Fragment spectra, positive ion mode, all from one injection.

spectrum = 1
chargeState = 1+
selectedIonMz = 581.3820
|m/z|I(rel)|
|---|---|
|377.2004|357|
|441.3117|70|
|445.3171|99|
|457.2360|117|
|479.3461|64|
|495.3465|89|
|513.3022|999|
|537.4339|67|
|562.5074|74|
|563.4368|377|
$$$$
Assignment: Best ion formula, uncertain: C36H53O6+. This scan alone may not settle the call. Some main peaks are unassigned, so the spectrum may be mixed. RT 563 s.

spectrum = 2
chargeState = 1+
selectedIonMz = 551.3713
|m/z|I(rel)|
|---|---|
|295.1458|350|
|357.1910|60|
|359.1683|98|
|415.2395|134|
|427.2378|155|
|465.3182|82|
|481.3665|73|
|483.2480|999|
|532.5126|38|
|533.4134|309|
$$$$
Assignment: Best ion formula, uncertain: C35H51O5+. This scan alone may not settle the call. Some main peaks are unassigned, so the spectrum may be mixed. RT 559 s.

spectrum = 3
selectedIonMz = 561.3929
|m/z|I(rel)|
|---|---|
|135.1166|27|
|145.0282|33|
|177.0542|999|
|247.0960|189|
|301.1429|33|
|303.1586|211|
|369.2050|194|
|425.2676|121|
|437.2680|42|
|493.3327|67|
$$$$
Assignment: Candidate ion formulas, none certain: C37H53O4+, score 0.75. Assuming C37H53O4+: peaks explained: 437.2680 C28H37O4+, 425.2676 C27H37O4+, 369.2050 C23H29O4+, 303.1586 C18H23O4+, 247.0960 C14H15O4+, 177.0542 C10H9O3+. RT 558 s.

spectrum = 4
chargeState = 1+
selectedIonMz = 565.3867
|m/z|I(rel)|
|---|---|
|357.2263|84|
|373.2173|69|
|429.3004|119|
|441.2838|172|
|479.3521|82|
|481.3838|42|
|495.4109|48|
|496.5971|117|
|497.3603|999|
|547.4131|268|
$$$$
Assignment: Best ion formula, uncertain: C36H53O5+. Likely class: Prenol lipids. This scan alone may not settle the call. RT 561 s.
Annotated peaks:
m/z 429.3004 C27H41O4+
m/z 479.3521 C32H47O3+ (loss of C4H6O2)
m/z 497.3603 C32H49O4+ (loss of C4H4O)

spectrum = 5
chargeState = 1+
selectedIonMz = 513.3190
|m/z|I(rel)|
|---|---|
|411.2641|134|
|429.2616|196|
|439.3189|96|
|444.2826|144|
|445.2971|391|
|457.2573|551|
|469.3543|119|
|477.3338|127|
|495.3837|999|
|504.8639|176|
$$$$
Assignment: The ion is C31H45O6+. This scan alone may not settle the call. RT 562 s.

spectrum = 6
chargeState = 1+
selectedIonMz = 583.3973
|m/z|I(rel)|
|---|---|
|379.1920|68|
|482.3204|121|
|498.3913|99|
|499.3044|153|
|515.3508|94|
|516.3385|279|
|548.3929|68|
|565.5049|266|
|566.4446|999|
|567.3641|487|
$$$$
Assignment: The ion is C36H55O6+. This scan alone may not settle the call. Some main peaks are unassigned, so the spectrum may be mixed. RT 557 s.

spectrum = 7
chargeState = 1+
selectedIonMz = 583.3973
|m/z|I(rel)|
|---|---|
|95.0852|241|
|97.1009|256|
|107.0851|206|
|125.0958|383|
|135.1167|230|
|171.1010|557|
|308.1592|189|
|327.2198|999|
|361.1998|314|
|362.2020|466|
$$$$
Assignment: The ion is C36H55O6+. This scan alone may not settle the call. RT 557 s.

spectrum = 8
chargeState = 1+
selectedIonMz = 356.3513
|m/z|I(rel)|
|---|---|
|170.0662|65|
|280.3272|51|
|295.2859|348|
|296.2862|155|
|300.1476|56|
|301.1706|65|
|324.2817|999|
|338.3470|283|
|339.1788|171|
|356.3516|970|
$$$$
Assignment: Best ion formula, uncertain: C22H46NO2+. Some main peaks are unassigned, so the spectrum may be mixed. RT 563 s.

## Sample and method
Source given for the study: soil microbial community
Acquired on: LTQ Orbitrap Velos Pro
Preparation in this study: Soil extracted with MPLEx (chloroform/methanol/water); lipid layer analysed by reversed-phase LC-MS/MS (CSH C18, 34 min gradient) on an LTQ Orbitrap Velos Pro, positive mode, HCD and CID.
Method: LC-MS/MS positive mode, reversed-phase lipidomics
Material: arid grassland soil
Treatment: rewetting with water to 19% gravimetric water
Time: 180 min after wet-up
Title: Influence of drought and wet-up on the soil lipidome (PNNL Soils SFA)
